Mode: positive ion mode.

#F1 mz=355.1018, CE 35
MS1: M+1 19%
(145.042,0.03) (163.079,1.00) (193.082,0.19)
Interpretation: The ion is C16H19O9+. This scan alone may not settle the call. Some main peaks are unassigned, so the spectrum may be mixed. Observed at 18.4 min.

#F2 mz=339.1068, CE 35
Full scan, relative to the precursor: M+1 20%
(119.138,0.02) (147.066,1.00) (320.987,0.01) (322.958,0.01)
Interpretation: Likely siloxane background ion. Observed at 18.4 min.

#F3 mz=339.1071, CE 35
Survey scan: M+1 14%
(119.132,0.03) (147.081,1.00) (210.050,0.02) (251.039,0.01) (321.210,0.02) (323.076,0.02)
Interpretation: Likely siloxane background ion. This scan alone may not settle the call. Observed at 18.5 min.

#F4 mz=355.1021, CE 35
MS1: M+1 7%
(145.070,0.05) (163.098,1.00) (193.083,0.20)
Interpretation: The ion is C16H19O9+. This scan alone may not settle the call. Some main peaks are unassigned, so the spectrum may be mixed. Observed at 18.5 min.

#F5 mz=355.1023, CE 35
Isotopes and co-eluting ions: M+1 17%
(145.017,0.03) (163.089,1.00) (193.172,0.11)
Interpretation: The ion is C16H19O9+. This scan alone may not settle the call. Some main peaks are unassigned, so the spectrum may be mixed. Observed at 18.5 min.

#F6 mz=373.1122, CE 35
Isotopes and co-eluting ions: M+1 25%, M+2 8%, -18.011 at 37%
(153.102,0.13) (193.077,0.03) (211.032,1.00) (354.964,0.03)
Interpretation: The ion is C16H21O10+. Another ion of the same compound would help confirm this. Some main peaks are unassigned, so the spectrum may be mixed. Observed at 18.6 min.

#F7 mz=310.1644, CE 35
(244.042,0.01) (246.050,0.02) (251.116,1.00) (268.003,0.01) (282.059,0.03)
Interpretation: [M]+ of C16H24NO5; best candidate, uncertain: Sinapine, COc1cc(C=CC(=O)OCC[N+](C)(C)C)cc(OC)c1O. This scan alone may not settle the call. Observed at 19.2 min.
Structure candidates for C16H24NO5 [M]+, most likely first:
  Sinapine, COc1cc(C=CC(=O)OCC[N+](C)(C)C)cc(OC)c1O 0.59
  COc1cc(C=CC(=O)OCC[N+](C)(C)C)c(OC)cc1O 0.11
  something else 0.30

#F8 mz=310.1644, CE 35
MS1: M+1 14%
(251.130,1.00)[C14H19O4+ (C2H5NO lost)] (282.083,0.01)
Interpretation: [M]+ of C16H24NO5; best candidate, uncertain: Sinapine, COc1cc(C=CC(=O)OCC[N+](C)(C)C)cc(OC)c1O. This scan alone may not settle the call. Observed at 19.3 min.
Structure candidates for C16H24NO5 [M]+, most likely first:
  Sinapine, COc1cc(C=CC(=O)OCC[N+](C)(C)C)cc(OC)c1O 0.59
  COc1cc(C=CC(=O)OCC[N+](C)(C)C)c(OC)cc1O 0.11
  something else 0.30

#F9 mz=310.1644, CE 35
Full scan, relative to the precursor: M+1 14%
(204.045,0.01) (244.025,0.01) (245.971,0.04) (251.091,1.00)[C13H15O5+ (C3H9N lost)] (267.954,0.03) (282.030,0.06)
Interpretation: [M]+ of C16H24NO5; best candidate, uncertain: Sinapine, COc1cc(C=CC(=O)OCC[N+](C)(C)C)cc(OC)c1O. Observed at 19.5 min.
Structure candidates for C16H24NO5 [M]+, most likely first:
  Sinapine, COc1cc(C=CC(=O)OCC[N+](C)(C)C)cc(OC)c1O 0.65
  COc1cc(C=CC(=O)OCC[N+](C)(C)C)c(OC)cc1O 0.09
  something else 0.26

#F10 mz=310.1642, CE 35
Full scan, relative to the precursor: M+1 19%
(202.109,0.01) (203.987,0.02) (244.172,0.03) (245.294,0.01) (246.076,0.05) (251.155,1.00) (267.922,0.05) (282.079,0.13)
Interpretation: Best ion formula, uncertain: C16H24NO5+. This scan alone may not settle the call. Some main peaks are unassigned, so the spectrum may be mixed. Observed at 19.5 min.

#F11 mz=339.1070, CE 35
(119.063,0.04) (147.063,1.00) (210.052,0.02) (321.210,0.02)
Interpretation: Likely siloxane background ion. This scan alone may not settle the call. Observed at 20.2 min.

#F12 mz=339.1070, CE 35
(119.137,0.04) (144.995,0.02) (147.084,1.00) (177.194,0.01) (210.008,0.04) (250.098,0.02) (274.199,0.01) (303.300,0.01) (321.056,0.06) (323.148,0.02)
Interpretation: Likely siloxane background ion. This scan alone may not settle the call. Observed at 20.3 min.

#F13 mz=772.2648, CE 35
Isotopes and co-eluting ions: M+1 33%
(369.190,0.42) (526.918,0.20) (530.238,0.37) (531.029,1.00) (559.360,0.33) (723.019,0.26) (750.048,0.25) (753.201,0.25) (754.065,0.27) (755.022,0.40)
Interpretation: Best ion formula, uncertain: C34H46NO19+. This scan alone may not settle the call. Some main peaks are unassigned, so the spectrum may be mixed. Observed at 23.2 min.

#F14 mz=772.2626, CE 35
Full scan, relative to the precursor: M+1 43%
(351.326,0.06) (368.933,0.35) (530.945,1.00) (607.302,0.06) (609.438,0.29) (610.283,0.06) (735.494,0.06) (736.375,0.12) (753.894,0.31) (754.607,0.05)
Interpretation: Best ion formula, uncertain: C34H46NO19+. This scan alone may not settle the call. Some main peaks are unassigned, so the spectrum may be mixed. Observed at 23.2 min.

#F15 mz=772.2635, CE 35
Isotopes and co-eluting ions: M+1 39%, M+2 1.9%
(351.240,0.06)[C17H35O7+] (368.917,0.62) (530.476,0.29) (531.100,1.00)[C21H23O16+] (574.070,0.05)[C21H20NO18+ (C13H26O lost)] (591.419,0.04) (609.286,0.06)[C31H45O12+ (C3HNO7 lost)] (651.275,0.04) (729.205,0.14) (735.138,0.05)
Interpretation: Tentatively 3',6-Disinapoylsucrose, COc1cc(C=CC(=O)OCC2OC(OC3(CO)OC(CO)C(O)C3OC(=O)C=Cc3cc(OC)c(O)c(OC)c3)C(O)C(O)C2O)cc(OC)c1O or a related isomer (C34H42O19, [M+NH4]+). This scan alone may not settle the call. Observed at 23.3 min.
Structure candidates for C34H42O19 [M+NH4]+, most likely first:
  3',6-Disinapoylsucrose, COc1cc(C=CC(=O)OCC2OC(OC3(CO)OC(CO)C(O)C3OC(=O)C=Cc3cc(OC)c(O)c(OC)c3)C(O)C(O)C2O)cc(OC)c1O 0.53
  Sibiricose A4, COc1cc(C=CC(=O)OC2C(CO)OC(OC3(CO)OC(CO)C(O)C3OC(=O)C=Cc3cc(OC)c(O)c(OC)c3)C(O)C2O)cc(OC)c1O 0.03
  something else 0.44

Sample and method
Source given for the study: Brassica oleracea var. capitata
MS platform: LTQ-FT (Thermo Fisher Scientific)
Sample metadata: cultivar: Kanroku; tissue: leaf; organism: Brassica oleracea var. capitata
Title: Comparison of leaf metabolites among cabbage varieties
